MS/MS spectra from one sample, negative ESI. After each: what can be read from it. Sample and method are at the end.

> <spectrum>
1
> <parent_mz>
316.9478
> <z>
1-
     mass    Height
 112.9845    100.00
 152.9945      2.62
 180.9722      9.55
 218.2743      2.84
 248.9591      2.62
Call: Probably not a sample metabolite as such: salt cluster ion, C5HO6F6Na2-. Observed at 9.9 min. Collision energy 40.

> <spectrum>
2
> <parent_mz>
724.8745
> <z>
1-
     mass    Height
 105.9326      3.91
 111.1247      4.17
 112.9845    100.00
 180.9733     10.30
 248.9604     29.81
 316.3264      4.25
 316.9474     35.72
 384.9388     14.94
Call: Probably not a sample metabolite as such: salt cluster ion, C11H7O18F6Na8-. Observed at 9.8 min. Collision energy 40.

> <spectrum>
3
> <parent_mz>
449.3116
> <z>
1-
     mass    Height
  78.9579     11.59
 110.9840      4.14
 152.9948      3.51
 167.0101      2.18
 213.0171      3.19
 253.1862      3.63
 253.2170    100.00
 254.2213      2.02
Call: No confident formula. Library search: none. The spectrum may be mixed. Observed at 9.7 min. Collision energy 40.

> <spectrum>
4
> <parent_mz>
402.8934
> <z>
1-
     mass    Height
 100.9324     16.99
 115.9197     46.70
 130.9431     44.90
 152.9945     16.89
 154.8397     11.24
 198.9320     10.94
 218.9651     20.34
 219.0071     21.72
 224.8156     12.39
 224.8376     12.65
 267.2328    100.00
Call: Likely inorganic or metal-containing ion. The spectrum may be mixed. Observed at 9.8 min. Collision energy 40.

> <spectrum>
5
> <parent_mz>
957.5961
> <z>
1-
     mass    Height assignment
  78.9578     20.72    O3P-
  79.9097      2.48
 110.9834      2.91
 140.0104      5.10 C2H7NO4P-
 143.0411      2.47
 149.1918      2.47
 152.9940      2.98
 196.0371     12.50 C5H11NO5P-
 253.2171     23.45 C16H29O2-
 281.2484    100.00 C18H33O2-
 281.2833      3.55
 282.2524      3.63
 352.9071      3.26
 421.2356     18.82
 478.2932     91.50
 478.3718      3.62
 479.3016      4.21
 674.4552      2.52
Call: Tentative composition C46H91N2O14P2-. Likely class: Glycerophospholipids. Observed at 9.6 min. Collision energy 40.

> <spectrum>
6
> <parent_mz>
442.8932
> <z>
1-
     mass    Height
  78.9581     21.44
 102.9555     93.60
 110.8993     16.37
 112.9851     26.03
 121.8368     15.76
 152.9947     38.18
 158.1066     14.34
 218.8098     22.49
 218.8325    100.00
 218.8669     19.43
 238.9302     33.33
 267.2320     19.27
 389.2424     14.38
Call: Likely inorganic or metal-containing ion. Observed at 9.8 min. Collision energy 40.

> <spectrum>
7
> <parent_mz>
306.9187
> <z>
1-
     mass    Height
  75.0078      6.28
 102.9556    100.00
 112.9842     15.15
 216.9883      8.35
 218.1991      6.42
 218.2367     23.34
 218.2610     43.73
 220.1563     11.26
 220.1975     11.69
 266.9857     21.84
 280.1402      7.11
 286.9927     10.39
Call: Likely inorganic or metal-containing ion. This scan alone may not settle the call. Observed at 9.7 min. Collision energy 40.

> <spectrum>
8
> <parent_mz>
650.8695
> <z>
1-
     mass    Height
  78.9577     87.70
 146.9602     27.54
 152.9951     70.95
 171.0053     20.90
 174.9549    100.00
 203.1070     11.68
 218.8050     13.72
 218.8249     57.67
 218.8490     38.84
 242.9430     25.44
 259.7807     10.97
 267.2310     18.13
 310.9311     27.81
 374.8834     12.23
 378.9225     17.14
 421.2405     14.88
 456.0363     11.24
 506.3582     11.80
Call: Likely inorganic or metal-containing ion. Observed at 9.7 min. Collision energy 40.

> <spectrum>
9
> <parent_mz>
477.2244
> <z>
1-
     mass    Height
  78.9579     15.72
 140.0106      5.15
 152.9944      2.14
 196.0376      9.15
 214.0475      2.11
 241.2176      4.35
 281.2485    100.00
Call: Candidate ion formulas, none certain: C22H38O9P- (score 0.72, explains 87%). Top candidate: [M-H]- of C22H39O9P. Assuming C22H38O9P-: fragments: 281.2485 C18H33O2-, 78.9579 O3P-. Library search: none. The spectrum may be mixed. Observed at 9.6 min. Collision energy 40.

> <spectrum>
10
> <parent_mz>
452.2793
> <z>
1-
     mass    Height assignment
  78.9579    100.00    O3P-
  96.9684      8.41  H2O4P-
 112.9843      3.88
 152.9949     22.31 C3H6O5P-
 171.0055     25.90 C3H8O6P-
 255.2328      6.49 C16H31O2-
 378.2421      3.49
 452.2784     83.69 C21H43NO7P- (precursor)
Call: [M-H]- of C21H44NO7P; probably GPNAE 16:0, CCCCCCCCCCCCCCCC(=O)NCCOP(=O)(O)OCC(O)CO or a near isomer. Observed at 9.7 min. Collision energy 40.
Possible structures for C21H44NO7P [M-H]- (probability): GPNAE 16:0, CCCCCCCCCCCCCCCC(=O)NCCOP(=O)(O)OCC(O)CO 79% | CCCCCCCCCCCCCCCC(=O)C(CN)OP(=O)(O)OCC(O)CO 9% | other 12%

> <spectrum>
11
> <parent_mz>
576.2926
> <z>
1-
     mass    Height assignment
  78.9578     38.23    O3P-
  96.9684      5.73  H2O4P-
 152.9948    100.00 C3H6O5P-
 153.0153      2.03
 153.9984      2.48
 220.1259      9.31
 267.2328     46.14 C17H31O2-
 268.2366      7.99
 308.0541      3.30
 421.2352      3.18
 422.2404      3.32
 464.2780     15.09 C22H43NO7P-
 576.2962     26.44 C27H47NO10P- (precursor)
Call: Tentative composition C27H47NO10P-. Observed at 9.8 min. Collision energy 40.

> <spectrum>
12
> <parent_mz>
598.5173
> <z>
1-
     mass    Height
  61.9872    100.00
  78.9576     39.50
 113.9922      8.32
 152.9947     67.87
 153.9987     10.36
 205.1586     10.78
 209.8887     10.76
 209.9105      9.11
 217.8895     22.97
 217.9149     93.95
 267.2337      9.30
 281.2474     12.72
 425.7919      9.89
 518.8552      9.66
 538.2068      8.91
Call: Likely inorganic or metal-containing ion. Observed at 9.7 min. Collision energy 40.

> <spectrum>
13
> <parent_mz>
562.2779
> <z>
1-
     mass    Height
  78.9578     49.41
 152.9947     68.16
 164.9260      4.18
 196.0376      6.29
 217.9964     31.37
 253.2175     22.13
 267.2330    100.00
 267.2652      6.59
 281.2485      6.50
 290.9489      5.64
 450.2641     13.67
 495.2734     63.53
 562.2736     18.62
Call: Tentative composition C26H45NO10P-. This ion alone may not settle the call. Observed at 9.6 min. Collision energy 40.

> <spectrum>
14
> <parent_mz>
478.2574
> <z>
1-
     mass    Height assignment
  78.9578     19.07    O3P-
  96.9682      3.05
 140.0109      4.75 C2H7NO4P-
 152.9948      6.51 C3H6O5P-
 196.0378      7.51 C5H11NO5P-
 214.0492      2.16
 220.2677      2.70
 253.2186      4.58
 267.2332      8.72
 281.2485    100.00 C18H33O2-
 282.2535      3.23
Call: Likely formula C22H42NO8P ([M-H]-, ion C22H41NO8P-). The spectrum may be mixed. Observed at 9.8 min. Collision energy 40.

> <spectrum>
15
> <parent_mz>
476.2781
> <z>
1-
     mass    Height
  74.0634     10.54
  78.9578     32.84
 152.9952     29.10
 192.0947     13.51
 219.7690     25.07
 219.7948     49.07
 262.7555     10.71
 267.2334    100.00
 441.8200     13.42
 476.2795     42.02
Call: Tentative composition C23H43NO7P-. This ion alone may not settle the call. Observed at 9.7 min. Collision energy 40.

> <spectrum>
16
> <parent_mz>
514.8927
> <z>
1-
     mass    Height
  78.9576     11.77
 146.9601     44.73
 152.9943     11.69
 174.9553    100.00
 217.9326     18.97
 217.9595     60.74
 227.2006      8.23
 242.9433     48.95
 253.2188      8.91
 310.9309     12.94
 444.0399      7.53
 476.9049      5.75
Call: Likely inorganic or metal-containing ion. Observed at 9.9 min. Collision energy 40.

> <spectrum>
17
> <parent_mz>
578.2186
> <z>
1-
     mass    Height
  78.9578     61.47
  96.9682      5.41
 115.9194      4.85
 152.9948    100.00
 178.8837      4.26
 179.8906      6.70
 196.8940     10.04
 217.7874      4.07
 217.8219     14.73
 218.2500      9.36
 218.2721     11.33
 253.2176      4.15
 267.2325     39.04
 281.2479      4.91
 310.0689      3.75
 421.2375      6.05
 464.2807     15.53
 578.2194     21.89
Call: Candidate ion formulas, none certain: C28H37NO10P- (score 0.16, explains 52%). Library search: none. The spectrum may be mixed. Observed at 9.6 min. Collision energy 40.

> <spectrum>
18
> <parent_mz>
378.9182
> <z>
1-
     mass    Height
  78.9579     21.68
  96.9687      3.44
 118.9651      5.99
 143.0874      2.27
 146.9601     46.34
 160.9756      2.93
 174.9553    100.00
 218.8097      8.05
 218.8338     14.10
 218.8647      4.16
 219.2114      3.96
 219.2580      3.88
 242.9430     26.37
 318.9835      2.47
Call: Likely inorganic or metal-containing ion. Observed at 9.8 min. Collision energy 40.

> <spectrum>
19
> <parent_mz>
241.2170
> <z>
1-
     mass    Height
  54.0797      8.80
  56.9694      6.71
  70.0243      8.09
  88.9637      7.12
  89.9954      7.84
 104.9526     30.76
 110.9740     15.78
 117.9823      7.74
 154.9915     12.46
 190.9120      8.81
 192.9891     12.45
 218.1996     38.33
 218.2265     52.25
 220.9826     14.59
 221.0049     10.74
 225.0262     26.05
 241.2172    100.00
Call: Tentative composition C15H29O2-. Some main peaks are unassigned, so the spectrum may be mixed. The spectrum may be mixed. Observed at 9.8 min. Collision energy 40.

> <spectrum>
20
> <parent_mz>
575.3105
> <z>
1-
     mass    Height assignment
  78.9579     43.29    O3P-
  96.9684      4.63  H2O4P-
 115.9195      3.74
 152.9949    100.00 C3H6O5P-
 171.0055      2.34
 267.2331     63.77
 268.2366      2.76
 307.0712     11.44
 421.2363     16.11 C23H36NO4P-•
 464.2791      6.79
 575.3114     34.23 C27H48N2O9P- (precursor)
Call: Tentative composition C27H48N2O9P-. Observed at 9.7 min. Collision energy 40.

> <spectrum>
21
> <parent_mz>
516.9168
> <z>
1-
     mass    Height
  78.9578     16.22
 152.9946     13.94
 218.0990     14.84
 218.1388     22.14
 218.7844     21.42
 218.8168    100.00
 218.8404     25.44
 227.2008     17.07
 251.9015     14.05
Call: Likely inorganic or metal-containing ion. Observed at 9.6 min. Collision energy 40.

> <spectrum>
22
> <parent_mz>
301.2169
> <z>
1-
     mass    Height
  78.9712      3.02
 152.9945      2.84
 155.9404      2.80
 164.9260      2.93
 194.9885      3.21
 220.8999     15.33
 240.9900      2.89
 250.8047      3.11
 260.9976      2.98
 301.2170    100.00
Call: Tentative composition C20H29O2-. Observed at 9.8 min. Collision energy 40.

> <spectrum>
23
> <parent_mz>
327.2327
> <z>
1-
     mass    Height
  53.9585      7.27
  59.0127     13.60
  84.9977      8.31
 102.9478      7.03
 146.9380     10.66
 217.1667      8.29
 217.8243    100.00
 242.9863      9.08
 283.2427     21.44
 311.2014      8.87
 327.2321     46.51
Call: Precursor loses CO2 to 283.2427. No confident formula. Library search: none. Observed at 9.9 min. Collision energy 40.

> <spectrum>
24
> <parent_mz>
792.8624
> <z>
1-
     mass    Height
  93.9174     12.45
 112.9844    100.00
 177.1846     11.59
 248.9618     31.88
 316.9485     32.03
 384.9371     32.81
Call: Probably not a sample metabolite as such: salt cluster ion, C12H8O20F6Na9-. Observed at 9.8 min. Collision energy 40.

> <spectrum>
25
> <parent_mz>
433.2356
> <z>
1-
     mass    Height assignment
  78.9578     55.71    O3P-
 152.9949    100.00 C3H6O5P-
 172.1733      2.97
 217.8126     13.23
 217.8394     26.88
 240.9886      4.68
 257.2914      3.12
 352.9840      3.30
 433.2368     33.11 C21H38O7P- (precursor)
Call: Likely the lipid LPA 18:2 (C21H39O7P, [M-H]-). Observed at 9.6 min. Collision energy 40.

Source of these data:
Species: Edwardsiella tarda
Acquired on: Agilent 6470A
Treatment: exogenous L-arginine
Time: 5 h
Strain: ATCC 15947
Medium: M9 minimal medium
Material: Bacterial cells
Run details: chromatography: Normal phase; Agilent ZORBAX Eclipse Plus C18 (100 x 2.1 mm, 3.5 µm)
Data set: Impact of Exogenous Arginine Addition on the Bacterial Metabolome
